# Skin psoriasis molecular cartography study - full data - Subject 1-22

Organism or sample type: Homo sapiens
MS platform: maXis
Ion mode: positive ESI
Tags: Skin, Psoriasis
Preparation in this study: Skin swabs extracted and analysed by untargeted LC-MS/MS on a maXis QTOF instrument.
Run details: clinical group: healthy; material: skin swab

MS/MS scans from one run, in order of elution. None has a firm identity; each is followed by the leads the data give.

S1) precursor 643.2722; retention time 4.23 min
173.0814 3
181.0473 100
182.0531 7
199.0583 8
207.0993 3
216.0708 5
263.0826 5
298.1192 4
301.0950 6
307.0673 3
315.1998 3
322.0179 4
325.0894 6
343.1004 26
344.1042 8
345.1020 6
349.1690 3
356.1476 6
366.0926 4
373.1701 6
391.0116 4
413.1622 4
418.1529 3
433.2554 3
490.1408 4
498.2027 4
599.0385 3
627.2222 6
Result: The ion is C34H43O12+. A better scan would help confirm this. Some main peaks are unassigned, so the spectrum may be mixed.

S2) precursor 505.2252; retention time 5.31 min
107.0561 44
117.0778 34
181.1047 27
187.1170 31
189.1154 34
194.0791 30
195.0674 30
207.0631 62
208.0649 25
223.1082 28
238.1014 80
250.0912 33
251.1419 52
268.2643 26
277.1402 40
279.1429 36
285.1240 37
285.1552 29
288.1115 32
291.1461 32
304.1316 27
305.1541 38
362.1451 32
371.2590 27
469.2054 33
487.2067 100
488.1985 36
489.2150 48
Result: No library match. No confident formula. Losses from the precursor: NH3 to 488.1985, 2 H2O to 469.2054.

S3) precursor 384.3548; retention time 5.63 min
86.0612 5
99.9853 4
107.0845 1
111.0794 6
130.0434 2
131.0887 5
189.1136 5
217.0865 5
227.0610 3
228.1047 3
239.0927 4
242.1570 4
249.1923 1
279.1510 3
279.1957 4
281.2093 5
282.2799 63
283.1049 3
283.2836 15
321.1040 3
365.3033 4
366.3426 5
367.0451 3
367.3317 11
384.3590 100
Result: Best ion formula, uncertain: C22H46N3O2+. A better scan would help confirm this. Estimated probability 0.77.
Assigned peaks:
  111.0794: C7H11O+
  282.2799: C18H36NO+
  367.3317: C22H43N2O2+
  384.3590: C22H46N3O2+ precursor
Ranked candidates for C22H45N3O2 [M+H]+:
  2-(4-aminobutanoylamino)-2-ethylhexadecanamide, CCCCCCCCCCCCCCC(CC)(NC(=O)CCCN)C(N)=O: 0.13
  something else: 0.87

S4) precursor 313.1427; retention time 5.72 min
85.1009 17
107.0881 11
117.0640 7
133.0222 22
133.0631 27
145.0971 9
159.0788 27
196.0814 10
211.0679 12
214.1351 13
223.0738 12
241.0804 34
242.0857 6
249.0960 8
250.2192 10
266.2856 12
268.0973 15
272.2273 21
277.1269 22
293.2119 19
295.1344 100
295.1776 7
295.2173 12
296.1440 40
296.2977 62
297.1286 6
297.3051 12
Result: Best ion formula, uncertain: C19H21O4+. Some main peaks are unassigned, so the spectrum may be mixed.

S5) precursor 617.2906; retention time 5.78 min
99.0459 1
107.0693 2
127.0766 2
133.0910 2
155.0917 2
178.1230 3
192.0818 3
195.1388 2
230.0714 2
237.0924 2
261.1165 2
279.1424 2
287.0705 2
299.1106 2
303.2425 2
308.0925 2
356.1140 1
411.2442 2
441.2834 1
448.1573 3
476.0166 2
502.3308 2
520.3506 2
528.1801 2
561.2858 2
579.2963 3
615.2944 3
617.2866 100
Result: Best ion formula, uncertain: C38H42NaO6+. This ion alone may not settle the call.

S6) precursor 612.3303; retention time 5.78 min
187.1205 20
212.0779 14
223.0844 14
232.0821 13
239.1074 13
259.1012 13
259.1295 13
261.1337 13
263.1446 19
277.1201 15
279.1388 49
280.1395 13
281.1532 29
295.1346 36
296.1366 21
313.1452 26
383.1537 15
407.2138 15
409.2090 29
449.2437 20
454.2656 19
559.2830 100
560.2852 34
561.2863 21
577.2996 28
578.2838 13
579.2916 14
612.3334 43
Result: Best ion formula, uncertain: C38H46NO6+. This ion alone may not settle the call. Estimated probability 0.73.
Assigned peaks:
  223.0844: C11H13NO4+•
  232.0821: C9H14NO6+
  239.1074: C16H15O2+
  261.1337: C12H21O6+
  263.1446: C19H19O+
  277.1201: C19H17O2+
  279.1388: C19H19O2+
  281.1532: C19H21O2+
  383.1537: C25H21NO3+•
  449.2437: C32H33O2+
  454.2656: C35H34+•
  559.2830: C38H39O4+
  612.3334: C38H46NO6+ precursor

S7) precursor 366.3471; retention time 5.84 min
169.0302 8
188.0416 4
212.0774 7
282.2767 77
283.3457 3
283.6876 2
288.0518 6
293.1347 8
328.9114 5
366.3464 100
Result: Best ion formula, uncertain: C22H44N3O+. This ion alone may not settle the call. Estimated probability 0.52.
Assigned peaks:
  282.2767: C18H36NO+
  366.3464: C22H44N3O+ precursor

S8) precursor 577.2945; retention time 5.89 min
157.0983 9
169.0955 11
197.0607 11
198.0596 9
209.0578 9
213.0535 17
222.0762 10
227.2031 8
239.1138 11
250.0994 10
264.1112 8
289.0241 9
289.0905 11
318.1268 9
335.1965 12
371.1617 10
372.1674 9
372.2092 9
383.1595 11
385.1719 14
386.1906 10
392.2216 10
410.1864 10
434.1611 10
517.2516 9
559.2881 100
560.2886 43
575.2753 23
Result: Best ion formula, uncertain: C38H41O5+. This ion alone may not settle the call. Estimated probability 0.77.
Assigned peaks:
  197.0607: C13H9O2+
  213.0535: C13H9O3+
  371.1617: C25H23O3+
  559.2881: C38H39O4+

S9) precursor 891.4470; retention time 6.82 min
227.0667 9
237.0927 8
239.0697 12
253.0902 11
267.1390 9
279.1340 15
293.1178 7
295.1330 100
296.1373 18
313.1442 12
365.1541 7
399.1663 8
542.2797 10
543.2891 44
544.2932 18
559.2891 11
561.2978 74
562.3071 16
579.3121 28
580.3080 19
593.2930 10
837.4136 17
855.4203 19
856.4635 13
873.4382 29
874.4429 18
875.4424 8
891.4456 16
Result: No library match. No confident formula. Losses from the precursor: H2O to 873.4382, 3 H2O to 837.4136.

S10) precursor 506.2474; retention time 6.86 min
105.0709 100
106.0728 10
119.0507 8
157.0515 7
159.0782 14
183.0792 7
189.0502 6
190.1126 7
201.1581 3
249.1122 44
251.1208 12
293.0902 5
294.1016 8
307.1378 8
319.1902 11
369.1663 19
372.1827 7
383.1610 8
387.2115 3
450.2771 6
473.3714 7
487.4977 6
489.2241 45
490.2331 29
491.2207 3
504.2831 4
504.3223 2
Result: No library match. Candidate ion formulas, none certain: C26H40N3O3S2+, score 0.13. Fragments with one fitting formula: 105.0709 C8H9+.

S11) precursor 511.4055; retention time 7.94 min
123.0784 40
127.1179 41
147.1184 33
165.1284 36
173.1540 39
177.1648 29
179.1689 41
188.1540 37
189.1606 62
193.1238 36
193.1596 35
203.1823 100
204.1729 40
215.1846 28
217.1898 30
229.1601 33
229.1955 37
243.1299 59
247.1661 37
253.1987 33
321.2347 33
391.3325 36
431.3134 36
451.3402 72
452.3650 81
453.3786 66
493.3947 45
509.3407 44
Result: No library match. No confident formula. Losses from the precursor: H2O to 493.3947. Fragments with one fitting formula: 165.1284 C11H17O+.

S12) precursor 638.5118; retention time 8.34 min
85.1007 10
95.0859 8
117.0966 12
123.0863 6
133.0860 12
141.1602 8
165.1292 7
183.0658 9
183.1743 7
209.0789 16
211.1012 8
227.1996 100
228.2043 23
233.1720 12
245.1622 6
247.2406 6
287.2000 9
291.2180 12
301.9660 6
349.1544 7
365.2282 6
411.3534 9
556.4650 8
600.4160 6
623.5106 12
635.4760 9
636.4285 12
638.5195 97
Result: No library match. No confident formula. Fragments with one fitting formula: 95.0859 C7H11+, 85.1007 C6H13+.

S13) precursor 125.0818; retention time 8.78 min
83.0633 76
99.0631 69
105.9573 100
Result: Best ion formula, uncertain: C5H9N4+.
